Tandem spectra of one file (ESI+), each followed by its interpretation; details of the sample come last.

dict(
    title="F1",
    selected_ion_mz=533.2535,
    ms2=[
    (533.2546, 100, "precursor"),
    (515.2442, 58, "C33H31N4O2+ loss of H2O"),
    (516.2476, 20),
    (500.2205, 10),
    (531.2389, 8),
    (505.2598, 7, "C32H33N4O2+ loss of CO"),
    (501.2253, 5, "C32H29N4O2+ loss of CH4O"),
    (517.2512, 4),
    (513.2285, 4),
    (471.2539, 3, "C32H31N4+ loss of CH2O3"),
    (518.2307, 3),
    (487.2512, 3, "C32H31N4O+ loss of CH2O2"),
    (119.0852, 3, "C9H11+"),
    (514.2349, 3)
]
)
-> Tentative composition C33H33N4O3+. RT = 15.1 min

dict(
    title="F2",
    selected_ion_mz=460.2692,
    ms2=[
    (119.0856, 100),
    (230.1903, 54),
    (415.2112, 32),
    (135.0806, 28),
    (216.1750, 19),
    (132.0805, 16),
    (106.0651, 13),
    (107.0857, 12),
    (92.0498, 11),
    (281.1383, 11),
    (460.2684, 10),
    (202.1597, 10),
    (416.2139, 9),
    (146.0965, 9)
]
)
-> Neutral losses: C2H7N to 415.2112. By mass alone: 119.0856 C9H11+, 107.0857 C8H11+, 106.0651 C7H8N+, 92.0498 C6H6N+. Formula candidates: C26H38NO6+ (96% of fragment height). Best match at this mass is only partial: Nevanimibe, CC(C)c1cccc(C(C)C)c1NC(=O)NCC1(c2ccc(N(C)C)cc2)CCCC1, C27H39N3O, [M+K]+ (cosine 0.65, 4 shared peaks). RT = 8.6 min

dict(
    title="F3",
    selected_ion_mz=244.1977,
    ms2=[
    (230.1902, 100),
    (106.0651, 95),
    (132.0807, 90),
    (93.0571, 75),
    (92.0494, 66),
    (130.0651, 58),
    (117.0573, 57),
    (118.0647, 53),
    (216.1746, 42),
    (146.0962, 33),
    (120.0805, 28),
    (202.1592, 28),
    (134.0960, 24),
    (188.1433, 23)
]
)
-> No confident formula. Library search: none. RT = 8.5 min

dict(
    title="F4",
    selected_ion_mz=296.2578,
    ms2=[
    (230.1901, 100),
    (132.0805, 61),
    (106.0654, 52, "C7H8N+"),
    (93.0572, 43),
    (92.0497, 42, "C6H6N+"),
    (118.0650, 38, "C8H8N+"),
    (130.0651, 38),
    (216.1747, 35),
    (117.0577, 34),
    (202.1593, 25),
    (146.0965, 25),
    (134.0960, 18),
    (231.1935, 17),
    (188.1427, 17)
]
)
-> Tentative composition C18H34NO2+. RT = 8.5 min

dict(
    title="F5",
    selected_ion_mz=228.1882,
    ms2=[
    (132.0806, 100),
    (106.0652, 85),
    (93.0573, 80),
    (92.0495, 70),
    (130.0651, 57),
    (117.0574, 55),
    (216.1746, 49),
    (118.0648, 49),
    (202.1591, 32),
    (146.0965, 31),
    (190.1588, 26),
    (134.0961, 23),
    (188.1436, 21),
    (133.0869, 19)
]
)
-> No confident formula. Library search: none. RT = 8.6 min

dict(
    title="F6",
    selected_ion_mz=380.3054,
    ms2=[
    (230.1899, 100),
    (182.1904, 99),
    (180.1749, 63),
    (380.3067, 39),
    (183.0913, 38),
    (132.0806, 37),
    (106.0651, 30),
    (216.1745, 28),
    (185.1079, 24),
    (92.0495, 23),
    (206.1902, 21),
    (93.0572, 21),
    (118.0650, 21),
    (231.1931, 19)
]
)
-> By mass alone: 118.0650 C8H8N+, 106.0651 C7H8N+, 92.0495 C6H6N+. Formula candidates: C25H38N3+ (96% of fragment height). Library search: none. RT = 8.1 min

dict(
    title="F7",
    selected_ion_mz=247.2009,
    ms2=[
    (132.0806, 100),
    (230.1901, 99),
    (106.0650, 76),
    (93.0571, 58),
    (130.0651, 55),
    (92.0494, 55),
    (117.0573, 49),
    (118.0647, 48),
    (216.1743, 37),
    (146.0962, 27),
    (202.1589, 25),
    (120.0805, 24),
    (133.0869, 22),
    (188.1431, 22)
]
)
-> No confident formula. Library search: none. RT = 8.0 min

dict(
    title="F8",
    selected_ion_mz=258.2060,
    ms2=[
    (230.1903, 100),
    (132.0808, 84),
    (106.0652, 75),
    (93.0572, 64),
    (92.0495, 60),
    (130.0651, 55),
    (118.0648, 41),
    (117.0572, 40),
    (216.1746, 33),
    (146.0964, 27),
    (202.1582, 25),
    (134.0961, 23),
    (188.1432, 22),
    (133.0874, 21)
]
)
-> No confident formula. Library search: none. RT = 8.8 min

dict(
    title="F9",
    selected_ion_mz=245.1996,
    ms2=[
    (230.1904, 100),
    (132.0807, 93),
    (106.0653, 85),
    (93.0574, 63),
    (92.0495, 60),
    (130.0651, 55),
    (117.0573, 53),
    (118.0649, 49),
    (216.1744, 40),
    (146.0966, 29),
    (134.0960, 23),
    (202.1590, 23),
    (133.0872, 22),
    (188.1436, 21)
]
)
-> By mass alone: 130.0651 C9H8N+, 118.0649 C8H8N+, 106.0653 C7H8N+, 92.0495 C6H6N+. Possible markers: 130.0651 (indole methylene). Formula candidates: C16H25N2+ (96% of fragment height). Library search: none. RT = 8.3 min

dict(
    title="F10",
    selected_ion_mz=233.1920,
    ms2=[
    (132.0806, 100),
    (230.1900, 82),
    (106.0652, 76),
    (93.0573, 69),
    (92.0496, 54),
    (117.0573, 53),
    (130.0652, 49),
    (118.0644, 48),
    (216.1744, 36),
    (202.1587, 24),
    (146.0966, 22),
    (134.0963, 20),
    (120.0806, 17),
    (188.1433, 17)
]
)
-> No confident formula. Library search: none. RT = 8.4 min

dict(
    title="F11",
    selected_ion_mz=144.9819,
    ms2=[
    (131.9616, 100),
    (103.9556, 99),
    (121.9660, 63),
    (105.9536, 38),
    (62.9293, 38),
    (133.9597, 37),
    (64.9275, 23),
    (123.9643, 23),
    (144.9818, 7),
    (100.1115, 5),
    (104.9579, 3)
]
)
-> Reads as inorganic or metal-containing ion. RT = 18.0 min

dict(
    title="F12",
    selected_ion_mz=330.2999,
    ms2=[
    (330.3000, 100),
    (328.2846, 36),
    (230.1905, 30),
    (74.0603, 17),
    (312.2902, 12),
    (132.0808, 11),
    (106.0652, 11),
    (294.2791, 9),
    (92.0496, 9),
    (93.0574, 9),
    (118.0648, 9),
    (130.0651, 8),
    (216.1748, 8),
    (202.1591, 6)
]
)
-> Tentative composition C19H40NO3+. RT = 8.7 min

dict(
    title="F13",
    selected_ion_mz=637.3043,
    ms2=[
    (637.3060, 100, "precursor"),
    (337.0236, 50),
    (393.0861, 38, "C15H23O8P2+"),
    (581.2426, 31, "C29H43O8P2+ loss of C4H8"),
    (525.1794, 21, "C25H35O8P2+"),
    (147.1163, 14, "C11H15+"),
    (582.2465, 9),
    (239.0465, 8, "C11H12O4P+"),
    (394.0909, 8),
    (469.1189, 7, "C21H27O8P2+"),
    (526.1826, 6),
    (338.0294, 5)
]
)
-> Tentative composition C33H51O8P2+. RT = 15.0 min.
Candidates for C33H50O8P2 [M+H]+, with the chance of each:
  CC(C)(C)c1ccc(OP2(=O)OCC3(CO2)COP(=O)(Oc2ccc(C(C)(C)C)cc2C(C)(C)C)OC3)c(C(C)(C)C)c1 (47%)
  not listed (53%)

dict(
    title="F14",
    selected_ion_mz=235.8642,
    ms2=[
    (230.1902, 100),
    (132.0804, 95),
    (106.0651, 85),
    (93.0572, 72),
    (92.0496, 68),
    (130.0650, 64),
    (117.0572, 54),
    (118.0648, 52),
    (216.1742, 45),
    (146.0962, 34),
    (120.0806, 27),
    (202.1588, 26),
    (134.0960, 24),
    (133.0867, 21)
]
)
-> No confident formula. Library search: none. RT = 8.3 min

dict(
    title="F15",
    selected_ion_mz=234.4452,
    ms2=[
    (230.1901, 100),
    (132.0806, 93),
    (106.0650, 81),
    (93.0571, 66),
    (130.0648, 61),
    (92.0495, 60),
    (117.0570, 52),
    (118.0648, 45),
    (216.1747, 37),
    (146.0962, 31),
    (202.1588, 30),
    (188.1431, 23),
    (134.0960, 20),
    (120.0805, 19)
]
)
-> No confident formula. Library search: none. RT = 8.3 min

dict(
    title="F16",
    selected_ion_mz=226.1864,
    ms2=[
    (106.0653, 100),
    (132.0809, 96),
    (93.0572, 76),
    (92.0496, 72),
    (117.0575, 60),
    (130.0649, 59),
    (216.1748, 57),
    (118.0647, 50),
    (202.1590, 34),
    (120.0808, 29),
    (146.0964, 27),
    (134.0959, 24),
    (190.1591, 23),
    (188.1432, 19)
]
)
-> No confident formula. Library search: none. RT = 8.6 min

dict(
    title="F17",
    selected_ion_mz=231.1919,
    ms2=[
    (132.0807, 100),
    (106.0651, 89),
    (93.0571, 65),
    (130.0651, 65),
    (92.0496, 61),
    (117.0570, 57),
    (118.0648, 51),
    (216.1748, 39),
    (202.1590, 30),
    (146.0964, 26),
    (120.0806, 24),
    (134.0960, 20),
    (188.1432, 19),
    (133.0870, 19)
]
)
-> Tentative composition C16H24N+. The selected precursor is its M+1 isotope peak. RT = 8.2 min

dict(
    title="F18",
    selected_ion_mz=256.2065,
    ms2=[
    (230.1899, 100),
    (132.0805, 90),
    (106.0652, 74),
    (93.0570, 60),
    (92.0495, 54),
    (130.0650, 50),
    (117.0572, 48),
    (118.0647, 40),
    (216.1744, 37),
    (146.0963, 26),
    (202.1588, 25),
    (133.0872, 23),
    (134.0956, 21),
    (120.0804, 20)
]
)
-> Formula candidates: C18H26N+ (90% of fragment height). Assuming C18H26N+: fragments: 130.0650 C9H8N+, 118.0647 C8H8N+, 106.0652 C7H8N+, 92.0495 C6H6N+. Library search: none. RT = 8.3 min

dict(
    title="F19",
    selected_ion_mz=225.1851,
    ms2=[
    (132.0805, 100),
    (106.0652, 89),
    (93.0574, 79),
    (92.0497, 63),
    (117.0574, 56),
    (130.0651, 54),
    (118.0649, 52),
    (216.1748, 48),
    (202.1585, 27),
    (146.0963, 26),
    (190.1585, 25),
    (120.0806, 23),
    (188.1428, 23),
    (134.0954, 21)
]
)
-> No confident formula. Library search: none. RT = 8.5 min

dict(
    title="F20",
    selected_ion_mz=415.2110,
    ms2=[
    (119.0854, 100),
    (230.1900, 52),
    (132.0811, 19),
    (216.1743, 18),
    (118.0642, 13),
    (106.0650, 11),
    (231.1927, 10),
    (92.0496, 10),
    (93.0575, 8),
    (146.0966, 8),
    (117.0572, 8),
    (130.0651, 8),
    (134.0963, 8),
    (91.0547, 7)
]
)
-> Tentative composition C24H31O6+. Some main peaks are unassigned, so the spectrum may be mixed. RT = 8.5 min

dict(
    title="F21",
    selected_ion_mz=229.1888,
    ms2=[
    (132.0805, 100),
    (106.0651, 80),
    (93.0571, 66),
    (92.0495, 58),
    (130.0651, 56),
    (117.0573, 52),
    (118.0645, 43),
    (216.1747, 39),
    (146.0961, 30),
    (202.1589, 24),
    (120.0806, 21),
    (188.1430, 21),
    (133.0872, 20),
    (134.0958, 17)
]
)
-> No confident formula. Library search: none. RT = 8.3 min

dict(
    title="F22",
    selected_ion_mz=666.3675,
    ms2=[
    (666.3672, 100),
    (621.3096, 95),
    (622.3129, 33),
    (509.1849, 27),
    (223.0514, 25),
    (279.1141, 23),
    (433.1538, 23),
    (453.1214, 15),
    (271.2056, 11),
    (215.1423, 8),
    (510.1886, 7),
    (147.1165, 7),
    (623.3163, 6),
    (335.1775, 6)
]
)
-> Neutral losses: C2H7N to 621.3096. By mass alone: 147.1165 C11H15+. No confident formula. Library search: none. RT = 17.0 min

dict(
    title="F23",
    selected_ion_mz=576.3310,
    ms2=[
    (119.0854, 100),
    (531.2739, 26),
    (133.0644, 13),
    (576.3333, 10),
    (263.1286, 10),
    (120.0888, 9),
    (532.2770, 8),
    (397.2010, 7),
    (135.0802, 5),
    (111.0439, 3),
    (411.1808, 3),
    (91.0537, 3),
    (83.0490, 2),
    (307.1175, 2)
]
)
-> Neutral losses: C2H7N to 531.2739. By mass alone: 119.0854 C9H11+. No confident formula. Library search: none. RT = 14.7 min

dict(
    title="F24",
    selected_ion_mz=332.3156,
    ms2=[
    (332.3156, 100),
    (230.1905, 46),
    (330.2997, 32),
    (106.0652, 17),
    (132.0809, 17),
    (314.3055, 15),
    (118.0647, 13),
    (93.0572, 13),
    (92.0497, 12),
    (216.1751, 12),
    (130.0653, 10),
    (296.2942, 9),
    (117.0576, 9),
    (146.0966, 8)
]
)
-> Tentative composition C19H42NO3+. A better scan would help confirm this. RT = 8.8 min

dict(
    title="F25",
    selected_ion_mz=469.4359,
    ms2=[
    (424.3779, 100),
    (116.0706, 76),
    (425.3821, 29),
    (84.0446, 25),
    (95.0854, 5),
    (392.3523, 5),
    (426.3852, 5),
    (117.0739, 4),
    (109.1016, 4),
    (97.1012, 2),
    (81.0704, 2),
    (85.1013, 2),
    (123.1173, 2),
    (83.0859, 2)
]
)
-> Neutral losses: C2H7N to 424.3779. Formula candidates: C28H57N2O3+ (79% of fragment height). Top candidate: [M+H]+ of C28H56N2O3. Assuming C28H57N2O3+: main product ions: 424.3779 C26H50NO3+, 392.3523 C25H46NO2+, 116.0706 C5H10NO2+, 95.0854 C7H11+, 84.0446 C4H6NO+. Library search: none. RT = 17.7 min

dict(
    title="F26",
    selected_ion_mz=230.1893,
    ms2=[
    (230.1904, 100),
    (132.0806, 94),
    (106.0652, 92, "C7H8N+"),
    (93.0571, 66),
    (117.0574, 60),
    (92.0496, 60, "C6H6N+"),
    (130.0651, 58, "C9H8N+"),
    (216.1745, 46),
    (118.0647, 44, "C8H8N+"),
    (202.1586, 30),
    (146.0964, 24),
    (133.0868, 22),
    (134.0960, 21),
    (120.0806, 21)
]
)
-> C16H24N+; most likely C16H23N as [M+H]+. No structure assigned. RT = 8.4 min

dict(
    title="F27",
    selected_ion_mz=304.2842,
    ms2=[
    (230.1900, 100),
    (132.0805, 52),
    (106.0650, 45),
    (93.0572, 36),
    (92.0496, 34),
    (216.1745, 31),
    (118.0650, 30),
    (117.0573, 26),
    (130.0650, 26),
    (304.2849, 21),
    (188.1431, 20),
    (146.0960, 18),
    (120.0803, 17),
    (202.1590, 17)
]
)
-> Tentative composition C17H38NO3+. A better scan would help confirm this. RT = 8.2 min

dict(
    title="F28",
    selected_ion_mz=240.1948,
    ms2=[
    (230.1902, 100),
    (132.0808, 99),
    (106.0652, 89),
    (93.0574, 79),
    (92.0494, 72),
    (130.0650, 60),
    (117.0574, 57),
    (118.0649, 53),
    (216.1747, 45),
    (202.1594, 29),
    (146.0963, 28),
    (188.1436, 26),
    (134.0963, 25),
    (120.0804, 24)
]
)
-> No confident formula. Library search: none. RT = 8.5 min

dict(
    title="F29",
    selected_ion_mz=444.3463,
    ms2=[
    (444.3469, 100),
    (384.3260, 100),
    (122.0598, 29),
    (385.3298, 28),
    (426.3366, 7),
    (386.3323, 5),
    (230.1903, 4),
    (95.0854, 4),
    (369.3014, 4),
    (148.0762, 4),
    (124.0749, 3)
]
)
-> Neutral losses: C2H4O2 to 384.3260. Formula candidates: C23H46N3O5+ (86% of fragment height). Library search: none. RT = 14.7 min

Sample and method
Sample origin: Xestospongia (sponge)
Preparation in this study: Freeze-dried sponge tissue extracted in dichloromethane-methanol 1:1, resuspended in methanol; C18 reversed-phase UPLC, Bruker ImpactII Qq-TOF, positive ESI, data-dependent MS/MS.
Extract: dichloromethane-methanol (1:1)
Material: frozen sponge tissue
Method: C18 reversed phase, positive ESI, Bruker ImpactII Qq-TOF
Setting: Solomon Islands
Data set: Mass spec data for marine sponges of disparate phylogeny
